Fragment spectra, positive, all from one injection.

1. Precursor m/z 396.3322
HIGH, over 50% at m/z 89.0599 [C4H9O2+].
MID, 15 to 50% at m/z 57.0705 [C4H9+]; 71.0859 [C5H11+]; 85.1014 [C6H13+]; 133.0861 [C6H13O3+]; 379.3051 [C20H43O6+ (loss of NH3)].
LOW, up to 15% at m/z 73.0652 [C4H9O+]; 151.0966 [C6H15O4+]; 177.1123 [C8H17O4+]; 229.2174; 239.1494 [C10H23O6+ (loss of C10H23N)].
Call: Tentatively 2-[2-[2-[2-(2-decoxyethoxy)ethoxy]ethoxy]ethoxy]ethanol, CCCCCCCCCCOCCOCCOCCOCCOCCO or a related isomer (C20H42O6, [M+NH4]+). Estimated probability 0.53. Elutes at 6.3 min.
Ranked candidates for C20H42O6 [M+NH4]+: 2-[2-[2-[2-(2-decoxyethoxy)ethoxy]ethoxy]ethoxy]ethanol, CCCCCCCCCCOCCOCCOCCOCCOCCO (0.53); CCCCC(C)CCCCOCCOCCOCCOCCOCCO (0.06); CCCCCCC(C)CCOCCOCCOCCOCCOCCO (0.05); CC(C)CCCCCCCOCCOCCOCCOCCOCCO (0.04); CCCCCC(C)CCCOCCOCCOCCOCCOCCO (0.04); other (0.28)

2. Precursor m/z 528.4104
HIGH, over 50% at m/z 89.0599 [C4H9O2+].
MID, 15 to 50% at m/z 57.0704 [C4H9+]; 85.1015 [C6H13+]; 133.0861 [C6H13O3+].
LOW, up to 15% at m/z 71.0859 [C5H11+]; 73.0652 [C4H9O+]; 75.9559; 87.0441 [C4H7O2+]; 106.1290; 177.1133 [C8H17O4+]; 485.9432.
Call: Likely CCCCCCCCCCOCCOCCOCCOCCOCCOCCOCCOCCO or a close isomer (C26H54O9, [M+NH4]+). Estimated probability 0.70. Elutes at 6.3 min.
Ranked candidates for C26H54O9 [M+NH4]+: CCCCCCCCCCOCCOCCOCCOCCOCCOCCOCCOCCO (0.70); other (0.30)

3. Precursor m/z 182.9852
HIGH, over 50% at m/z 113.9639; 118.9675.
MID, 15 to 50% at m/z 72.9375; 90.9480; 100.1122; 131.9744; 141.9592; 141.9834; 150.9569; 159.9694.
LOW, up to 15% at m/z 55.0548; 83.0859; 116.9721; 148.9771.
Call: Reads as inorganic or metal-containing ion. Estimated probability 0.80. Elutes at 6.3 min.

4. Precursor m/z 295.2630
HIGH, over 50% at m/z 69.0703 [C5H9+]; 81.0702 [C6H9+]; 83.0858 [C6H11+]; 90.9768; 95.0857 [C7H11+]; 97.1013 [C7H13+ (loss of C12H22O2)]; 109.1013 [C8H13+ (loss of C11H22O2)]; 245.2269 [C18H29+ (loss of CH6O2)]; 263.2372 [C18H31O+ (loss of CH4O)].
MID, 15 to 50% at m/z 67.0547 [C5H7+]; 121.1014 [C9H13+ (loss of C10H22O2)]; 133.1013 [C10H13+ (loss of C9H22O2)]; 147.1169 [C11H15+ (loss of C8H20O2)]; 149.1327 [C11H17+ (loss of C8H18O2)].
Call: A weak lead: FA 18:1;O methyl ester, C19H36O3, [M+H-H2O]+. Estimated probability 0.66. Elutes at 6.3 min.

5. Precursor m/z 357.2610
HIGH, over 50% at m/z 357.2609 [C18H38NaO5+ precursor].
MID, 15 to 50% at m/z 81.0702 [C6H9+]; 90.9769; 95.0857 [C7H11+]; 135.1171 [C10H15+].
LOW, up to 15% at m/z 93.0701 [C7H9+]; 107.0857 [C8H11+]; 109.1013 [C8H13+]; 121.1015 [C9H13+]; 133.1010 [C10H13+]; 147.1171 [C11H15+]; 149.1327 [C11H17+]; 161.1330 [C12H17+ (loss of C6H21NaO5)]; 275.1990.
Call: The ion is C18H38NaO5+. Another ion of the same compound would help confirm this. Estimated probability 0.98. Elutes at 6.3 min.

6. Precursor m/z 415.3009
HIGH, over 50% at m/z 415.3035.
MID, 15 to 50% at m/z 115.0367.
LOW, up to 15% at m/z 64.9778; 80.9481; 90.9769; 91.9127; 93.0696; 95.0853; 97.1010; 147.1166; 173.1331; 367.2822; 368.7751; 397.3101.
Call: Low-mass fragments fit 173.1331 C13H17+, 147.1166 C11H15+, 97.1010 C7H13+, 95.0853 C7H11+, 93.0696 C7H9+. Elutes at 6.4 min.

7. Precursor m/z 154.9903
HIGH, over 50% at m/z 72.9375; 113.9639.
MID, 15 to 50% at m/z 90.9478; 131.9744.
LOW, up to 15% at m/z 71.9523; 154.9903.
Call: Reads as inorganic or metal-containing ion. Estimated probability 0.80. Elutes at 6.4 min.

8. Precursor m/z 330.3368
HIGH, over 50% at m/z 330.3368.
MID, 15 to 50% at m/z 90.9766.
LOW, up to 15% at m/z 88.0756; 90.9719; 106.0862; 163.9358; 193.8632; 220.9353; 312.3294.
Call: The ion is C20H44NO2+. Elutes at 6.4 min.

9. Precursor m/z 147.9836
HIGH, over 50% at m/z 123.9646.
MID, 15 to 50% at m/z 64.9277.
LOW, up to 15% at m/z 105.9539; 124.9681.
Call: Reads as inorganic or metal-containing ion. Estimated probability 0.80. Elutes at 6.4 min.

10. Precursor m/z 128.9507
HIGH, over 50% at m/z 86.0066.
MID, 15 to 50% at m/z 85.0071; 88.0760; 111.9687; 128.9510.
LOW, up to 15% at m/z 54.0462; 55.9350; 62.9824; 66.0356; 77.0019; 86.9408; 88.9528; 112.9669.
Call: Reads as inorganic or metal-containing ion. This scan alone may not settle the call. Estimated probability 0.78. Elutes at 6.4 min.

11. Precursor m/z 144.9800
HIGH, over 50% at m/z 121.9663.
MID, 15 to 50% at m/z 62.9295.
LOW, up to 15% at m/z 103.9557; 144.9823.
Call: Reads as inorganic or metal-containing ion. This scan alone may not settle the call. Estimated probability 0.78. Elutes at 6.4 min.

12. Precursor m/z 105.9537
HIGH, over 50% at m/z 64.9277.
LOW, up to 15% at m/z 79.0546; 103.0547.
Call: Reads as inorganic or metal-containing ion. Estimated probability 0.80. Elutes at 6.4 min.

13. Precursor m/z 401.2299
HIGH, over 50% at m/z 401.2299 [C22H34NaO5+ precursor].
MID, 15 to 50% at m/z 149.0962 [C10H13O+].
LOW, up to 15% at m/z 59.0560; 81.0702 [C6H9+]; 91.9112; 159.1169 [C12H15+]; 175.1116 [C12H15O+]; 189.1275 [C13H17O+]; 347.1309.
Call: Ion C22H34NaO5+, likely [M+Na]+ of C22H34O5; structure open. Likely class: Steroids and steroid derivatives. Estimated probability 0.83. Elutes at 6.4 min.

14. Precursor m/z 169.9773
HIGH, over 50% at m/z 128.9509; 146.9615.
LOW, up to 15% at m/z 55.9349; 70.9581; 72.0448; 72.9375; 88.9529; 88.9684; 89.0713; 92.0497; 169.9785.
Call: Reads as inorganic or metal-containing ion. Estimated probability 0.80. Elutes at 6.5 min.

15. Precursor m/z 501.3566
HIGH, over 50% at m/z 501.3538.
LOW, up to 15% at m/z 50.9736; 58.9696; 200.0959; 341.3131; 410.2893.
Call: Ion formula probably C29H50NaO5+. Another ion of the same compound would help confirm this. Elutes at 6.5 min.

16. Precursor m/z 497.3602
HIGH, over 50% at m/z 497.3620 [C30H50NaO4+ precursor].
MID, 15 to 50% at m/z 345.2402 [C20H34NaO3+ (loss of C10H16O)].
LOW, up to 15% at m/z 70.0820; 91.9129; 169.8525; 254.1371; 329.2440; 413.3058 [C27H41O3+ (loss of C3H9NaO)]; 429.8050.
Call: Ion formula probably C30H50NaO4+. This scan alone may not settle the call. Estimated probability 0.85. Elutes at 6.5 min.
Ranked candidates for C30H50O4 [M+Na]+: Bryodulcosigenin, CC(CCC(O)C(C)(C)O)C1CCC2(C)C3CC=C4C(CCC(O)C4(C)C)C3(C)C(=O)CC12C (0.17); other (0.83)

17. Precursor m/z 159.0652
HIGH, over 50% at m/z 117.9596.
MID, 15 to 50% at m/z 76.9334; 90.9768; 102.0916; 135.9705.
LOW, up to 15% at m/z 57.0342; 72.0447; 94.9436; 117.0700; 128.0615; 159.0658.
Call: Reads as inorganic or metal-containing ion. Estimated probability 0.80. Elutes at 6.5 min.

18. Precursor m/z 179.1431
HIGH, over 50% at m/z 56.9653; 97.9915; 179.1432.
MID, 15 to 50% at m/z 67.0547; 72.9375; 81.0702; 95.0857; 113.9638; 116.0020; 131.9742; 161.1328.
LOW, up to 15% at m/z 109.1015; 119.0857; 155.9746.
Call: Ion formula probably C12H19O+. Some main peaks are unassigned, so the spectrum may be mixed. Elutes at 6.5 min.

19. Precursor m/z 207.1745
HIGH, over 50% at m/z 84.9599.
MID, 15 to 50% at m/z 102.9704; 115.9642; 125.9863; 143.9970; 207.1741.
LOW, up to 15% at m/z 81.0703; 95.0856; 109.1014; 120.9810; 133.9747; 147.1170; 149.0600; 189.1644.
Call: The ion is C14H23O+. Some main peaks are unassigned, so the spectrum may be mixed. Elutes at 6.5 min.

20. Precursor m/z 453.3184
HIGH, over 50% at m/z 453.3192 [C24H46NaO6+ precursor].
MID, 15 to 50% at m/z 115.0367 [C3H8NaO3+].
LOW, up to 15% at m/z 361.2716 [C21H38NaO3+ (loss of C3H8O3)].
Call: Ion C24H46NaO6+, likely [M+Na]+ of C24H46O6; structure open. Estimated probability 0.71. Elutes at 6.6 min.

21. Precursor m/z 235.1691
HIGH, over 50% at m/z 217.1591 [C15H21O+ (loss of H2O)].
MID, 15 to 50% at m/z 235.1696 [C15H23O2+ precursor].
LOW, up to 15% at m/z 60.9629; 63.9155; 133.1011 [C10H13+ (loss of C5H10O2)]; 162.0406; 196.9596; 213.0106; 217.1962.
Call: Ion C15H23O2+, likely [M+H]+ of C15H22O2; structure open. Estimated probability 0.72. Elutes at 6.6 min.
Ranked candidates for C15H22O2 [M+H]+: CC12CCC(=O)C1C1CCC3(CCCC3C2)O1 (0.09); C=CC12CCC(C1)C(C)(C)C(=O)C21CCCO1 (0.04); other (0.87)

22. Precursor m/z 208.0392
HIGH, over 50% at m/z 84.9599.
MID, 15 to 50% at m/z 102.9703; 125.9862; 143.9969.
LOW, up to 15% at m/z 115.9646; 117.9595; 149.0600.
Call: Reads as calcium adduct ion (CaC7H10N3O2+). Estimated probability 0.80. Elutes at 6.6 min.

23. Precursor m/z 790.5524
HIGH, over 50% at m/z 227.2008 [C14H27O2+].
MID, 15 to 50% at m/z 89.0599 [C4H9O2+].
LOW, up to 15% at m/z 87.0442; 133.0860 [C6H13O3+]; 228.2041.
Call: Likely CCCCCCCCCCCC(=O)OCCOCCOCCOCCOCCOCCOCCOCCOCCOCCOCCOCCOCCO or a close isomer (C38H76O15, [M+NH4]+). Likely class: Fatty Acyls. Estimated probability 0.73. Elutes at 6.6 min.
Ranked candidates for C38H76O15 [M+NH4]+: CCCCCCCCCCCC(=O)OCCOCCOCCOCCOCCOCCOCCOCCOCCOCCOCCOCCOCCO (0.73); other (0.27)

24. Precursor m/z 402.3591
HIGH, over 50% at m/z 283.2629 [C18H35O2+ (loss of C5H13NO2)].
MID, 15 to 50% at m/z 284.2670; 402.3591 [C23H48NO4+ precursor].
LOW, up to 15% at m/z 57.0706; 88.0633; 191.1078; 212.7912; 283.2915; 332.1467.
Call: Ion formula probably C23H48NO4+. Estimated probability 0.76. Elutes at 6.7 min.
Ranked candidates for C23H48NO4 [M]+: 2-hexadecanoyloxyethyl-bis(2-hydroxyethyl)-methylazanium, CCCCCCCCCCCCCCCC(=O)OCC[N+](C)(CCO)CCO (0.30); other (0.70)

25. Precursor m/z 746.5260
HIGH, over 50% at m/z 227.2009 [C14H27O2+].
MID, 15 to 50% at m/z 89.0599 [C4H9O2+].
LOW, up to 15% at m/z 133.0860 [C6H13O3+]; 228.2043.
Call: Likely CCCCCCCCCCCC(=O)OCCOCCOCCOCCOCCOCCOCCOCCOCCOCCOCCOCCO or a close isomer (C36H72O14, [M+NH4]+). Estimated probability 0.71. Elutes at 6.7 min.
Ranked candidates for C36H72O14 [M+NH4]+: CCCCCCCCCCCC(=O)OCCOCCOCCOCCOCCOCCOCCOCCOCCOCCOCCOCCO (0.71); other (0.29)

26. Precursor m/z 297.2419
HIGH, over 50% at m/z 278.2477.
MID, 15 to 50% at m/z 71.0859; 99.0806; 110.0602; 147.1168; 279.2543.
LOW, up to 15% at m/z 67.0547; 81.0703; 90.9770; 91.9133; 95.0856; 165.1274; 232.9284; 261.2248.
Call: Ion formula probably C18H33O3+. Some main peaks are unassigned, so the spectrum may be mixed. Elutes at 6.7 min.

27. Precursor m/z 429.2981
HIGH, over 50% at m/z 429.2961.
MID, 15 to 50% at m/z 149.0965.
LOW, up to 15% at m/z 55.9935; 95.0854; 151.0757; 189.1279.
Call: Low-mass fragments fit 149.0965 C10H13O+, 95.0854 C7H11+. Candidate ion formulas, none certain: C27H41O4+ (score 0.31, explains 88%). Elutes at 6.7 min.

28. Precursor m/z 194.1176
HIGH, over 50% at m/z 135.0442 [C8H7O2+ (loss of C3H9N)]; 194.1178 [C11H16NO2+ precursor].
MID, 15 to 50% at m/z 58.0657 [C3H8N+ (loss of C8H8O2)]; 71.9523.
LOW, up to 15% at m/z 107.0491 [C7H7O+ (loss of C4H9NO)]; 111.9686; 111.9848; 112.9667; 112.9786; 129.9792; 130.9889; 135.1172 [C10H15+ (loss of CHNO2)]; 148.9770.
Call: Ion C11H16NO2+, likely [M]+ of C11H16NO2; structure open. Estimated probability 0.80. Elutes at 6.7 min.
Ranked candidates for C11H16NO2 [M]+: (4-carboxyphenyl)methyl-trimethylazanium, C[N+](C)(C)Cc1ccc(C(=O)O)cc1 (0.48); (3-carboxyphenyl)methyl-trimethylazanium, C[N+](C)(C)Cc1cccc(C(=O)O)c1 (0.03); other (0.49)

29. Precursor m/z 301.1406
HIGH, over 50% at m/z 301.1410 [C16H22NaO4+ precursor].
LOW, up to 15% at m/z 109.1014 [C8H13+ (loss of C8H9NaO4)]; 133.1013 [C10H13+ (loss of C6H9NaO4)]; 255.2125.
Call: Ion formula probably C16H22NaO4+. This scan alone may not settle the call. Estimated probability 0.69. Elutes at 6.7 min.

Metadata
Sample origin: Rattus norvegicus
Instrument: Q Exactive
Preparation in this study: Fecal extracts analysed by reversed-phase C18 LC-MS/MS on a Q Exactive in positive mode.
Sample: setting: normal light-dark cycle; material: feces; treatment: prebiotic diet
Data set: ONR Primary - Rat - fecal
